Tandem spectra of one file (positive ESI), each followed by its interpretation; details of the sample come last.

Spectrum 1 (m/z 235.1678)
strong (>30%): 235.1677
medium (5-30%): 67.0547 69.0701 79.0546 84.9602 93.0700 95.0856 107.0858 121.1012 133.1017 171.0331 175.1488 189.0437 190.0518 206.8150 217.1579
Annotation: Losses from the precursor: H2O to 217.1579. Low-mass fragments fit 121.1012 C9H13+, 107.0858 C8H11+, 95.0856 C7H11+, 93.0700 C7H9+, 79.0546 C6H7+, 69.0701 C5H9+, 67.0547 C5H7+. No formula scored well. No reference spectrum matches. Retention time: 4.5 min.

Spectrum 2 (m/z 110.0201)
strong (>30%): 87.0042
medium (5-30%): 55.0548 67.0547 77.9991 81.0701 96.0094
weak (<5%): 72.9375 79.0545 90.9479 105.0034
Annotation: No formula scored well. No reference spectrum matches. Retention time: 4.6 min.

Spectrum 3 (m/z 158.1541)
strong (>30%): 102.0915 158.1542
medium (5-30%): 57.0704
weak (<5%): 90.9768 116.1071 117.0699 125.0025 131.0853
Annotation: Ion C9H20NO+, likely [M+H]+ of C9H19NO; structure open. This scan alone may not settle the call. Retention time: 4.6 min.
Fragment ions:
- 57.0704 = C4H9+
- 102.0915 = C5H12NO+
- 158.1542 = precursor
Structure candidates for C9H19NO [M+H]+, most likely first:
- 3-methyl-N-(2-methylpropyl)butanamide, CC(C)CNC(=O)CC(C)C, p=0.04
- N,N-dibutylformamide, CCCCN(C=O)CCCC, p=0.04
- N-(2-methylpropyl)pentanamide, CCCCC(=O)NCC(C)C, p=0.04
- something else, p=0.88

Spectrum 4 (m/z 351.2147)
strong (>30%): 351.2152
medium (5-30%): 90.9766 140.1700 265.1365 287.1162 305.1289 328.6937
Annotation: Ion formula probably C18H32NaO5+. This scan alone may not settle the call. Retention time: 4.6 min.

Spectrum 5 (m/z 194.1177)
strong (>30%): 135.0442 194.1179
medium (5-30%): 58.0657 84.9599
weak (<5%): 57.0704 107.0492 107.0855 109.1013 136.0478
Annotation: [M]+ of C11H16NO2; best candidate, uncertain: (4-carboxyphenyl)methyl-trimethylazanium, C[N+](C)(C)Cc1ccc(C(=O)O)cc1. Retention time: 4.6 min.
Fragment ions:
- 58.0657 = C3H8N+
- 107.0492 = C7H7O+
- 135.0442 = C8H7O2+
- 194.1179 = precursor
Structure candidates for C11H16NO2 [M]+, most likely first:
- (4-carboxyphenyl)methyl-trimethylazanium, C[N+](C)(C)Cc1ccc(C(=O)O)cc1, p=0.56
- (3-carboxyphenyl)methyl-trimethylazanium, C[N+](C)(C)Cc1cccc(C(=O)O)c1, p=0.06
- something else, p=0.38

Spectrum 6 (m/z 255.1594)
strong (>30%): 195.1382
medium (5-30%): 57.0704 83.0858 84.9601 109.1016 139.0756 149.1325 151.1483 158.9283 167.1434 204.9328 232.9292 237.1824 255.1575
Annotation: Ion C14H23O4+, likely [M+H]+ of C14H22O4; structure open. Retention time: 4.7 min.
Fragment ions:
- 57.0704 = C4H9+
- 83.0858 = C6H11+
- 109.1016 = C8H13+
- 139.0756 = C8H11O2+
- 149.1325 = C11H17+
- 151.1483 = C11H19+
- 167.1434 = C11H19O+
- 195.1382 = C12H19O2+
- 255.1575 = precursor

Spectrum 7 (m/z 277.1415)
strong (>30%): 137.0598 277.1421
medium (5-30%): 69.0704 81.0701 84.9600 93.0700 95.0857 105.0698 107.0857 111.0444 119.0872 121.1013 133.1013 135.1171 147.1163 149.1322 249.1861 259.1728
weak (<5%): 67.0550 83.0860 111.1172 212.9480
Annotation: Ion C14H22NaO4+, likely [M+Na]+ of C14H22O4; structure open. Another ion of the same compound would help confirm this. Retention time: 4.7 min.
Fragment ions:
- 67.0550 = C5H7+
- 69.0704 = C5H9+
- 81.0701 = C6H9+
- 83.0860 = C6H11+
- 93.0700 = C7H9+
- 95.0857 = C7H11+
- 105.0698 = C8H9+
- 107.0857 = C8H11+
- 111.0444 = C6H7O2+
- 111.1172 = C8H15+
- 121.1013 = C9H13+
- 133.1013 = C10H13+
- 135.1171 = C10H15+
- 137.0598 = C8H9O2+
- 147.1163 = C11H15+
- 149.1322 = C11H17+
- 277.1421 = precursor

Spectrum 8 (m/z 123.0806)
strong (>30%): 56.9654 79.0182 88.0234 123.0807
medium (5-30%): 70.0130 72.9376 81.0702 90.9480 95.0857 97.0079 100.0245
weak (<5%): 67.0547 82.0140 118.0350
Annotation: Ion C8H11O+, likely [M+H]+ of C8H10O; structure open. Retention time: 4.7 min.

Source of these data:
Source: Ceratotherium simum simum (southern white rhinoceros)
MS platform: Q Exactive
Method: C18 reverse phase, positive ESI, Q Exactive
Health: healthy
Latitude and longitude as deposited: 32.88 N, 117.23 W
Sex: female
Material: feces
Extract: methanol-water (1:1)
Setting: zoo
Project: SD Zoo - Rhino fecal samples 2019
Keywords: Rhino, fecal
